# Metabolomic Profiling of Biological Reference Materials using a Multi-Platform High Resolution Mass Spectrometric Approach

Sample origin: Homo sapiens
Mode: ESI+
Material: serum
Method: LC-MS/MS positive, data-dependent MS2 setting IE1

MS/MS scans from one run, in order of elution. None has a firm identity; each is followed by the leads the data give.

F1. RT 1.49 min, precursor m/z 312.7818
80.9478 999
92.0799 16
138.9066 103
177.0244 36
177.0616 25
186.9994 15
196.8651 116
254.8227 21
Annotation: Likely inorganic or metal-containing ion.

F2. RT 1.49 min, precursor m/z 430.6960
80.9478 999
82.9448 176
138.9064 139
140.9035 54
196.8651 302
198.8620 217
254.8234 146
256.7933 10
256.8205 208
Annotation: Likely inorganic or metal-containing ion.

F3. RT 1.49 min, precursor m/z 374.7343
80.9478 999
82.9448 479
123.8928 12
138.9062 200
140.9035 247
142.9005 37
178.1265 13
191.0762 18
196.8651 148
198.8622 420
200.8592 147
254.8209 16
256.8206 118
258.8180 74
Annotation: Likely inorganic or metal-containing ion.

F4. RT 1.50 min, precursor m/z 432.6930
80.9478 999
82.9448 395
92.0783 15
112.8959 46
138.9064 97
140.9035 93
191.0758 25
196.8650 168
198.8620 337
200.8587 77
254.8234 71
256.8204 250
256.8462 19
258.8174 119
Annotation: Likely inorganic or metal-containing ion.

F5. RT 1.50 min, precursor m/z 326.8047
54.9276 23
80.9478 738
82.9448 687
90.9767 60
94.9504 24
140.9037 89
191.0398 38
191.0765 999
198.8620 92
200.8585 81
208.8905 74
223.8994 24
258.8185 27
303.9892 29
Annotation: Likely inorganic or metal-containing ion.

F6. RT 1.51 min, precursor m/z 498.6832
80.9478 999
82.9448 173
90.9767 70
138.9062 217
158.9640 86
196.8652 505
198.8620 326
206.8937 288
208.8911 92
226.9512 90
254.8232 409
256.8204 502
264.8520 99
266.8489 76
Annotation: Likely inorganic or metal-containing ion.

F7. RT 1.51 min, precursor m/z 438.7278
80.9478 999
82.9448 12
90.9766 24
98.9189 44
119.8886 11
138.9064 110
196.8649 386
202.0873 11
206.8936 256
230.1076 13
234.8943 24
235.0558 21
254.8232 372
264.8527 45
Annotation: Likely inorganic or metal-containing ion.

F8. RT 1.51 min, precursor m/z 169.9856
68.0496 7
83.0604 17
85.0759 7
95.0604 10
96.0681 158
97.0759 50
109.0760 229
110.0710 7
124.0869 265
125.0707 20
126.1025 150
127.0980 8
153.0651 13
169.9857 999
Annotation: Unassigned.

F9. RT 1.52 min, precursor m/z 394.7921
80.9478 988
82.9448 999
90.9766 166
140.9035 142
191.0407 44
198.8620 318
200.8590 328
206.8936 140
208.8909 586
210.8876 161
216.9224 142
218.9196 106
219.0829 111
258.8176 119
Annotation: Likely inorganic or metal-containing ion.

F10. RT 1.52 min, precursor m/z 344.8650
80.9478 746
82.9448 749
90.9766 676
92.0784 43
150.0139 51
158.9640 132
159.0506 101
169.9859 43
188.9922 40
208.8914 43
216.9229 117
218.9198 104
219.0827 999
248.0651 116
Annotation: Likely inorganic or metal-containing ion.

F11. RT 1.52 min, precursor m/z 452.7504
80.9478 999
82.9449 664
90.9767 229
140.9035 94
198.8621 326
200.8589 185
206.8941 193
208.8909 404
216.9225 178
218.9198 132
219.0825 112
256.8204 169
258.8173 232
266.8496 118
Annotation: Likely inorganic or metal-containing ion.

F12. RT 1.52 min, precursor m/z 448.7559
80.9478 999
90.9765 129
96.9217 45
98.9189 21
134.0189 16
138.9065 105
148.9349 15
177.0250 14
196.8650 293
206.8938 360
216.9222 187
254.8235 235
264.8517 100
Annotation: Likely inorganic or metal-containing ion.

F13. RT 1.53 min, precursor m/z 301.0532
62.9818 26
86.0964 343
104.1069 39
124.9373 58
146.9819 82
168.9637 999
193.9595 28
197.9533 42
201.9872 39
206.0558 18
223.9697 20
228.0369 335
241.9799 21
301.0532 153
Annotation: Likely inorganic or metal-containing ion.

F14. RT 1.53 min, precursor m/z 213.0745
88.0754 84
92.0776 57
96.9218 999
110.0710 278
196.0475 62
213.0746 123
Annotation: The ion is C6H14KN4O2+. This ion alone may not settle the call. Much of the strong signal is not assigned to this ion.

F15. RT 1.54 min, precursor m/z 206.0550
74.0601 13
86.0598 20
86.0964 152 C5H12N+
116.0528 26
124.0869 38
146.9817 999 C2H5NaO4P+
164.9929 12
188.0915 27
206.0550 430 C5H14NNaO4P+ precursor
Annotation: [M+Na]+ of C5H14NO4P, probably Phosphocholine, C[N+](C)(C)CCOP(=O)([O-])O.
Ranked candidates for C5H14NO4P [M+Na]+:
  Phosphocholine, C[N+](C)(C)CCOP(=O)([O-])O (0.82)
  other (0.18)

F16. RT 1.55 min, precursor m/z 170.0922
83.0603 21
96.0682 37
97.0760 24
109.0760 176 C6H9N2+
124.0869 999 C6H10N3+
125.0710 16
126.1025 29
152.0520 10
170.0923 477 C7H12N3O2+ precursor
Annotation: [M+H]+ of C7H11N3O2, probably 1-Methyl-L-histidine, Cn1cnc(CC(N)C(=O)O)c1.
Ranked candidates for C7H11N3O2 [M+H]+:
  1-Methyl-L-histidine, Cn1cnc(CC(N)C(=O)O)c1 (0.79)
  3-methylhistidine, Cn1cncc1CC(N)C(=O)O (0.04)
  other (0.17)

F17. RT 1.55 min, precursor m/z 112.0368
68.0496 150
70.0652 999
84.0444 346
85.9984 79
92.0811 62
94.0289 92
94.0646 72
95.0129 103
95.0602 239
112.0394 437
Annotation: Ion C5H6NO2+, likely [M+H]+ of C5H5NO2; structure open.

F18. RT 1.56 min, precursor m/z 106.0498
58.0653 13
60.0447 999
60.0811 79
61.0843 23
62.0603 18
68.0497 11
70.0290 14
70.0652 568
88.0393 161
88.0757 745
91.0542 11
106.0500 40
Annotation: [M+H]+ of C3H7NO3, probably SERINE, NC(CO)C(=O)O.

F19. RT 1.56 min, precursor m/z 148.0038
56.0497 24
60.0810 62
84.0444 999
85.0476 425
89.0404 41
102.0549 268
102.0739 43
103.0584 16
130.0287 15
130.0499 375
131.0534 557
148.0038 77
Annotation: The ion is C2H7NNaO3S+. Much of the strong signal is not assigned to this ion.

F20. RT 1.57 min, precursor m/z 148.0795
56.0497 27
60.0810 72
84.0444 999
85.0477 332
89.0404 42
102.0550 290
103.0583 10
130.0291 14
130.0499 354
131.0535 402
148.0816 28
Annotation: [M+H]+ of C5H10N2O3, probably Glutamine, NC(=O)CCC(N)C(=O)O. The selected precursor is its M+1 isotope peak.

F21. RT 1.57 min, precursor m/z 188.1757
72.0808 999 C4H10N+
100.0756 711 C5H10NO+
110.9878 21
117.1022 188 C5H13N2O+
161.8213 16
171.1492 439 C9H19N2O+
188.1757 471 C9H22N3O+ precursor
Annotation: [M+H]+ of C9H21N3O; probably N8-Acetylspermidine, CC(=O)NCCCCNCCCN or a near isomer. Likely class: Carboximidic acids and derivatives.
Ranked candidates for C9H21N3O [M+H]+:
  N1-Acetylspermidine, CC(=O)NCCCNCCCCN (0.30)
  N8-Acetylspermidine, CC(=O)NCCCCNCCCN (0.06)
  other (0.64)

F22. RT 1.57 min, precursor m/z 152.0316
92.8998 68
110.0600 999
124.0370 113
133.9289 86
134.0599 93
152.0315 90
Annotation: Tentative composition C5H7NNaO3+. This ion alone may not settle the call.

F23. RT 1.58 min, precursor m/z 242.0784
60.0810 29 C3H10N+
86.0083 9
86.0963 125 C5H12N+
104.1070 196 C5H14NO+
104.8536 8
119.9802 8
124.9997 34 C2H6O4P+
131.0284 9
137.0000 11
164.9940 46 C4H6O5P+
183.0057 47 C4H8O6P+
184.0734 617 C5H15NO4P+
207.0287 8
242.0786 999 C7H17NO6P+ precursor
Annotation: Tentative composition C7H17NO6P+.
Ranked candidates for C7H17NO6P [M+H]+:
  C[N+](C)(C)CCOP(=O)(O)OCC(=O)O (0.38)
  other (0.62)

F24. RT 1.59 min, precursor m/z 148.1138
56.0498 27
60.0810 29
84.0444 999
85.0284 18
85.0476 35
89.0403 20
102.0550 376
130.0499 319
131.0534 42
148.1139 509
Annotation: Not annotated.

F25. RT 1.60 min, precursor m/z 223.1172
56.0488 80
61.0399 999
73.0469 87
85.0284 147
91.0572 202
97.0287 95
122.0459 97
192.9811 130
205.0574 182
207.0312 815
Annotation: Likely siloxane background ion. A better scan would help confirm this.

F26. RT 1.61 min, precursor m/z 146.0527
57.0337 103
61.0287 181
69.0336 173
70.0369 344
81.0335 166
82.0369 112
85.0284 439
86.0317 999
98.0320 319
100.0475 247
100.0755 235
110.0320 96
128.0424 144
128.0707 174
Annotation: The ion is C6H9O4+. The selected precursor is its M+1 isotope peak.

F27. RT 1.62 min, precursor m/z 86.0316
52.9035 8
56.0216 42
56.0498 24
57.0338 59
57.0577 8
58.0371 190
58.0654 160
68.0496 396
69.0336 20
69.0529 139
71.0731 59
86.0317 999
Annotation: The ion is C4H5O2+. The selected precursor is its M+1 isotope peak.

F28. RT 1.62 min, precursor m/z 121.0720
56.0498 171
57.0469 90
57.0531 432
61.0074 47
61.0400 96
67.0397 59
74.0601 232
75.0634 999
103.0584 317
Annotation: Low-mass fragments fit 74.0601 C3H8NO+, 56.0498 C3H6N+.

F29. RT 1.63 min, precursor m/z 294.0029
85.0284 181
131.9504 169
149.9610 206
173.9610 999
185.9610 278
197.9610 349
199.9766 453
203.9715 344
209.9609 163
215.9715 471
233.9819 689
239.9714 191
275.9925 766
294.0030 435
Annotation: Likely inorganic or metal-containing ion.
